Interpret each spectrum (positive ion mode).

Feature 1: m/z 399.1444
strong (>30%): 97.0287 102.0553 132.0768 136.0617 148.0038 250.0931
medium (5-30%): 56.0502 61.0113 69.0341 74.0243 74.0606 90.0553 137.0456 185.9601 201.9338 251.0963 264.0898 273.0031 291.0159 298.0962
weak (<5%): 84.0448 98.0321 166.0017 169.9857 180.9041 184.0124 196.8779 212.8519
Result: Likely S-adenosyl-L-methionine, C[S+](CCC(N)C(=O)O)CC1OC(n2cnc3c(N)ncnc32)C(O)C1O (C15H23N6O5S, [M]+). Class: 5'-deoxyribonucleosides. RT 0.3 min.
Fragment ions: 56.0502 C3H6N+; 61.0113 C2H5S+; 69.0341 C4H5O+; 74.0243 C2H4NO2+; 74.0606 C3H8NO+; 90.0553 C3H8NO2+; 97.0287 C5H5O2+; 102.0553 C4H8NO2+; 132.0768 C4H10N3O2+; 185.9601 C4N3O4S+; 250.0931 C10H12N5O3+; 273.0031 C6H5N6O5S+; 298.0962 C11H16N5O3S+
Possible structures for C15H23N6O5S [M]+ (probability): S-adenosyl-L-methionine, C[S+](CCC(N)C(=O)O)CC1OC(n2cnc3c(N)ncnc32)C(O)C1O, p=82%; none of these, p=18%

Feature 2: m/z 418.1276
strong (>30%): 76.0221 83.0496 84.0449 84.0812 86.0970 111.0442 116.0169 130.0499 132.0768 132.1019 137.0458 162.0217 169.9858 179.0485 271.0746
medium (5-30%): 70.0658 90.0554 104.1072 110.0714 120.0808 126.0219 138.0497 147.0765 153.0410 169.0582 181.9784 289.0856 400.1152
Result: Tentative composition C16H24N3O8S+. RT 0.5 min.
Fragment ions: 70.0658 C4H8N+; 76.0221 C2H6NS+; 83.0496 C5H7O+; 84.0449 C4H6NO+; 84.0812 C5H10N+; 86.0970 C5H12N+; 90.0554 C3H8NO2+; 104.1072 C5H14NO+; 110.0714 C5H8N3+; 111.0442 C6H7O2+; 116.0169 C4H6NOS+; 120.0808 C8H10N+; 126.0219 C2H8NO3S+; 130.0499 C5H8NO3+; 132.0768 C4H10N3O2+; 132.1019 C6H14NO2+; 147.0765 C5H11N2O3+; 179.0485 C5H11N2O3S+; 271.0746 C11H15N2O4S+; 289.0856 C11H17N2O5S+
Possible structures for C16H23N3O8S [M+H]+ (probability): O=C(O)CNC(=O)C(CS)NC(=O)CCC(NCc1ccc(CO)o1)C(=O)O, p=14%; none of these, p=86%

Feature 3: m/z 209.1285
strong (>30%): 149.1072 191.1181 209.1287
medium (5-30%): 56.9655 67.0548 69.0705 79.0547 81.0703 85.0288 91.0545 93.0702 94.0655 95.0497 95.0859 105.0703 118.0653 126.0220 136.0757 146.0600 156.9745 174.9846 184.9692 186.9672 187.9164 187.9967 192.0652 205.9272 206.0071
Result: Tentative composition C11H17N2O2+. RT 0.8 min.
Fragment ions: 67.0548 C5H7+; 69.0705 C5H9+; 79.0547 C6H7+; 81.0703 C6H9+; 85.0288 C4H5O2+; 91.0545 C7H7+; 93.0702 C7H9+; 94.0655 C6H8N+; 95.0497 C6H7O+; 95.0859 C7H11+; 105.0703 C8H9+; 118.0653 C8H8N+ loss of C3H9NO2; 136.0757 C8H10NO+ loss of C3H7NO; 146.0600 C9H8NO+ loss of C2H9NO; 149.1072 C9H13N2+ loss of C2H4O2; 191.1181 C11H15N2O+ loss of H2O; 209.1287 precursor

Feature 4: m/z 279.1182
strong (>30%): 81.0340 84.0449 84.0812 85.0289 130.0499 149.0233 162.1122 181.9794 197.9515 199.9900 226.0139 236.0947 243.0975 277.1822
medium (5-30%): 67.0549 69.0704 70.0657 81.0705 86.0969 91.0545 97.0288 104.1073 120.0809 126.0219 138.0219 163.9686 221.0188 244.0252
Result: Neutral losses: 2 H2O to 243.0975. By mass alone: 130.0499 C5H8NO3+, 120.0809 C8H10N+, 104.1073 C5H14NO+, 97.0288 C5H5O2+, 91.0545 C7H7+, 86.0969 C5H12N+, 85.0289 C4H5O2+, 84.0812 C5H10N+, 84.0449 C4H6NO+, 81.0705 C6H9+, 81.0340 C5H5O+, 70.0657 C4H8N+, 69.0704 C5H9+, 67.0549 C5H7+. Commonly read as 120.0809 (phenylalanine immonium), 104.1073 (choline), 91.0545 (benzyl or tropylium), though other structures fit. RT 0.8 min.

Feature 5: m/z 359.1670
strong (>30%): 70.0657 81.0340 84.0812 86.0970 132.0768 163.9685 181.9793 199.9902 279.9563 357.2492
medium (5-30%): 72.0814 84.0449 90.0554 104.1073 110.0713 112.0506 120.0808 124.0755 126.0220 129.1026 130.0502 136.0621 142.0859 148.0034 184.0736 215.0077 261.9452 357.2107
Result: By mass alone: 136.0621 C5H6N5+, 130.0502 C5H8NO3+, 129.1026 C6H13N2O+, 120.0808 C8H10N+, 112.0506 C4H6N3O+, 110.0713 C5H8N3+, 104.1073 C5H14NO+, 90.0554 C3H8NO2+, 86.0970 C5H12N+, 84.0812 C5H10N+, 84.0449 C4H6NO+, 81.0340 C5H5O+, 72.0814 C4H10N+, 70.0657 C4H8N+. Commonly read as 136.0621 (protonated adenine), 120.0808 (phenylalanine immonium), 104.1073 (choline), though other structures fit. RT 0.5 min.

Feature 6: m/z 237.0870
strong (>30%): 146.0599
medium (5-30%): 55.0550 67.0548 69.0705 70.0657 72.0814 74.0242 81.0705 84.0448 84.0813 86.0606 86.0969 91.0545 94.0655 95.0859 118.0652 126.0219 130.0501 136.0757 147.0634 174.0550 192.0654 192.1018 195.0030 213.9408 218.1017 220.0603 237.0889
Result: Likely Formylkynurenine, NC(CC(=O)c1ccccc1NC=O)C(=O)O (C11H12N2O4, [M+H]+). Class: Organooxygen compounds. RT 0.4 min.
Fragment ions: 55.0550 C4H7+; 67.0548 C5H7+; 69.0705 C5H9+; 70.0657 C4H8N+; 74.0242 C2H4NO2+; 81.0705 C6H9+; 84.0448 C4H6NO+; 84.0813 C5H10N+; 86.0606 C4H8NO+; 91.0545 C7H7+; 94.0655 C6H8N+; 95.0859 C7H11+; 118.0652 C8H8N+; 130.0501 C5H8NO3+; 136.0757 C8H10NO+; 146.0599 C9H8NO+ loss of C2H5NO3; 174.0550 C10H8NO2+ loss of CH5NO2; 192.0654 C10H10NO3+ loss of CH3NO; 220.0603 C11H10NO4+ loss of NH3; 237.0889 precursor
Possible structures for C11H12N2O4 [M+H]+ (probability): Formylkynurenine, NC(CC(=O)c1ccccc1NC=O)C(=O)O, p=78%; 4-(2-aminophenyl)-2-formamido-4-oxobutanoic acid, Nc1ccccc1C(=O)CC(NC=O)C(=O)O, p=8%; none of these, p=14%

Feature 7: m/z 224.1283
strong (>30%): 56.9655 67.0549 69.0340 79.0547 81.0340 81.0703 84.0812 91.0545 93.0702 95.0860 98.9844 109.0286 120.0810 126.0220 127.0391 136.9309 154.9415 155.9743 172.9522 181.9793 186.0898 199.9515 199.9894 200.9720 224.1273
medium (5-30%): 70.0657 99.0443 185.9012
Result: Tentative composition C12H18NO3+. This spectrum alone may not be enough to confirm it. RT 0.6 min.
Fragment ions: 67.0549 C5H7+; 69.0340 C4H5O+; 70.0657 C4H8N+; 79.0547 C6H7+; 81.0340 C5H5O+; 81.0703 C6H9+; 84.0812 C5H10N+; 91.0545 C7H7+; 93.0702 C7H9+; 95.0860 C7H11+; 99.0443 C5H7O2+; 109.0286 C6H5O2+; 120.0810 C8H10N+; 127.0391 C6H7O3+ loss of C6H11N; 224.1273 precursor

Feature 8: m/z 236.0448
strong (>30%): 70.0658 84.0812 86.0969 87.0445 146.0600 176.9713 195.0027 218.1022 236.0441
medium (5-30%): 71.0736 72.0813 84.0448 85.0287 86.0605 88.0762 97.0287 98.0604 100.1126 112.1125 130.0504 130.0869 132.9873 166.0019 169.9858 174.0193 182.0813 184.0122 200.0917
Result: Neutral losses: C3H9N to 176.9713. By mass alone: 130.0504 C5H8NO3+, 98.0604 C5H8NO+, 97.0287 C5H5O2+, 88.0762 C4H10NO+, 87.0445 C4H7O2+, 86.0605 C4H8NO+, 85.0287 C4H5O2+, 84.0812 C5H10N+, 84.0448 C4H6NO+, 72.0813 C4H10N+, 70.0658 C4H8N+. Commonly read as 84.0812 (lysine or pipecolate immonium), 70.0658 (proline immonium), though other structures fit. RT 0.3 min.

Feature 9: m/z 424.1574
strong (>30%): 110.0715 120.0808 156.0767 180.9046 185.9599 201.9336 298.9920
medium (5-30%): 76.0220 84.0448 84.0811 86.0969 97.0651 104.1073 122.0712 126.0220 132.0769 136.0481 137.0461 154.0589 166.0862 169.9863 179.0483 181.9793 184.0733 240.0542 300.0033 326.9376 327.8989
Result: By mass alone: 156.0767 C6H10N3O2+, 137.0461 C5H5N4O+, 122.0712 C6H8N3+, 120.0808 C8H10N+, 110.0715 C5H8N3+, 104.1073 C5H14NO+, 97.0651 C6H9O+, 86.0969 C5H12N+, 84.0811 C5H10N+, 84.0448 C4H6NO+. Commonly read as 120.0808 (phenylalanine immonium), 110.0715 (histidine immonium), 104.1073 (choline), though other structures fit. RT 0.4 min.

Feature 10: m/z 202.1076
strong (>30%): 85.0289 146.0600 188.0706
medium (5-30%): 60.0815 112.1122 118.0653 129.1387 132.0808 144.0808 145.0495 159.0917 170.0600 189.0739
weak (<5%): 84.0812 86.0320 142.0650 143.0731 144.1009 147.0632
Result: By mass alone: 159.0917 C10H11N2+, 112.1122 C7H14N+, 85.0289 C4H5O2+, 60.0815 C3H10N+. Commonly read as 85.0289 (the acylcarnitine marker), though other structures fit. RT 0.6 min.

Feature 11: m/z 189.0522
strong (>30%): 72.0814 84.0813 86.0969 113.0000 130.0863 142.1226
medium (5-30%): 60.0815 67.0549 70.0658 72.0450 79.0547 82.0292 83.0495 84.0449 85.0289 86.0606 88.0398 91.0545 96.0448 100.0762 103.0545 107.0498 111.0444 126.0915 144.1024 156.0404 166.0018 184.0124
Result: By mass alone: 111.0444 C6H7O2+, 107.0498 C7H7O+, 103.0545 C8H7+, 91.0545 C7H7+, 88.0398 C3H6NO2+, 86.0606 C4H8NO+, 85.0289 C4H5O2+, 84.0449 C4H6NO+, 83.0495 C5H7O+, 82.0292 C4H4NO+, 79.0547 C6H7+, 72.0450 C3H6NO+, 67.0549 C5H7+. Commonly read as 85.0289 (the acylcarnitine marker), though other structures fit. RT 0.5 min.

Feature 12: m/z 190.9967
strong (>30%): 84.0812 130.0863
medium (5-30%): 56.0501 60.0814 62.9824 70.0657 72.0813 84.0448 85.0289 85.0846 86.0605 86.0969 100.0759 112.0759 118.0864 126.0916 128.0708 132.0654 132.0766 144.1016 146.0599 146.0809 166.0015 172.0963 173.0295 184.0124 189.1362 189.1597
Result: No annotation. RT 0.3 min.

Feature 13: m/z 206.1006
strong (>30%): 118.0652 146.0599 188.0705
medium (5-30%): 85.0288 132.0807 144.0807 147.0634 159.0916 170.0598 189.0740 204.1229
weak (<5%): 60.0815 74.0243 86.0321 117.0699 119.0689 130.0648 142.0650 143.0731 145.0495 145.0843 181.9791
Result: Likely Tryptophan, NC(Cc1c[nH]c2ccccc12)C(=O)O (C11H12N2O2, [M+H]+). Class: Indoles and derivatives. The selected precursor is its M+1 isotope peak. RT 0.7 min.

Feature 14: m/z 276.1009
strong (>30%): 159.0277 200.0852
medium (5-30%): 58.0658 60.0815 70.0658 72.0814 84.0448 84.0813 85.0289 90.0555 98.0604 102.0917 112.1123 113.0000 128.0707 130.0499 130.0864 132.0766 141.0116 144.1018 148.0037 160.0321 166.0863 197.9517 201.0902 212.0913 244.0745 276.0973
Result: Ranked ion formulas (unconfirmed): C10H18N3O4S+, score 0.64. The first would be C10H17N3O4S as [M+H]+. Under C10H18N3O4S+: fragment formulas: 244.0745 C9H14N3O3S+, 212.0913 C10H14NO4+, 200.0852 C8H14N3OS+, 166.0863 C9H12NO2+, 144.1018 C7H14NO2+, 141.0116 C5H5N2OS+, 132.0766 C4H10N3O2+, 130.0864 C6H12NO2+, 130.0499 C5H8NO3+, 128.0707 C6H10NO2+, 112.1123 C7H14N+, 102.0917 C5H12NO+, 98.0604 C5H8NO+, 90.0555 C3H8NO2+, 85.0289 C4H5O2+, 84.0813 C5H10N+, 84.0448 C4H6NO+, 72.0814 C4H10N+, 70.0658 C4H8N+, 60.0815 C3H10N+, 58.0658 C3H8N+. RT 0.4 min.

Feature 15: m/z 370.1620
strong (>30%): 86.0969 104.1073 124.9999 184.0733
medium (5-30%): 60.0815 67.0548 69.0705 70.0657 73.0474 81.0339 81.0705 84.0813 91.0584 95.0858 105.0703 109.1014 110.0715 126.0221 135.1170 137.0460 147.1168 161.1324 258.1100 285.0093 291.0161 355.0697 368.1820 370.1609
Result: A weak lead: LPC 6:1;O, C14H28NO8P, [M+H]+. RT 0.5 min.
Fragment ions: 60.0815 C3H10N+; 67.0548 C5H7+; 69.0705 C5H9+; 70.0657 C4H8N+; 81.0339 C5H5O+; 81.0705 C6H9+; 84.0813 C5H10N+; 86.0969 C5H12N+; 95.0858 C7H11+; 104.1073 C5H14NO+; 105.0703 C8H9+; 109.1014 C8H13+; 124.9999 C2H6O4P+; 135.1170 C10H15+; 147.1168 C11H15+; 161.1324 C12H17+; 258.1100 C8H21NO6P+; 370.1609 precursor

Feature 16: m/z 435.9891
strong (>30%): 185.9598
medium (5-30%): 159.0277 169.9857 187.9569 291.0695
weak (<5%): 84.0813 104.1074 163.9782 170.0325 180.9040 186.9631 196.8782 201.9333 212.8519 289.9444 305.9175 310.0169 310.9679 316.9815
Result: Reads as inorganic or metal-containing ion. RT 0.3 min.

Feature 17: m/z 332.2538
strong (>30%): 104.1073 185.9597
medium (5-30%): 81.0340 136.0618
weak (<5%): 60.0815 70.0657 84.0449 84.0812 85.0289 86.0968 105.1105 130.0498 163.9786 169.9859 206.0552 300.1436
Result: By mass alone: 104.1073 C5H14NO+, 81.0340 C5H5O+. Commonly read as 104.1073 (choline), though other structures fit. RT 0.4 min.

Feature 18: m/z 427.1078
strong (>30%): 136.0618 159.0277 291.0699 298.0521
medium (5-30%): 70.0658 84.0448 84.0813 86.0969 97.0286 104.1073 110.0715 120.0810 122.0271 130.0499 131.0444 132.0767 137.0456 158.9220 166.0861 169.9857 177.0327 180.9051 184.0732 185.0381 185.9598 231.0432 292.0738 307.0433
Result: By mass alone: 130.0499 C5H8NO3+, 120.0810 C8H10N+, 110.0715 C5H8N3+, 104.1073 C5H14NO+, 97.0286 C5H5O2+, 86.0969 C5H12N+, 84.0813 C5H10N+, 84.0448 C4H6NO+, 70.0658 C4H8N+. Commonly read as 120.0810 (phenylalanine immonium), though other structures fit. RT 0.4 min.

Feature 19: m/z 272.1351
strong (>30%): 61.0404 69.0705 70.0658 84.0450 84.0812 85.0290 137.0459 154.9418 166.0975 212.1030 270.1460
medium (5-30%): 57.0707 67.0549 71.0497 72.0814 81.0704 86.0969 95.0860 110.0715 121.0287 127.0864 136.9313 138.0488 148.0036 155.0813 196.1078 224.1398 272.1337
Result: By mass alone: 166.0975 C8H12N3O+, 110.0715 C5H8N3+, 72.0814 C4H10N+, 71.0497 C4H7O+, 70.0658 C4H8N+, 69.0705 C5H9+, 67.0549 C5H7+, 57.0707 C4H9+. Commonly read as 110.0715 (histidine immonium), 70.0658 (proline immonium), though other structures fit. RT 0.6 min.

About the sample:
Organism or sample type: Mus musculus
Mass spectrometer: Q Exactive
Sample: latitude and longitude as deposited: 35.19 N, 97.44 W; extract: methanol-water (1:1); material: heart slices; method: C8 column, positive mode, Q Exactive
Study: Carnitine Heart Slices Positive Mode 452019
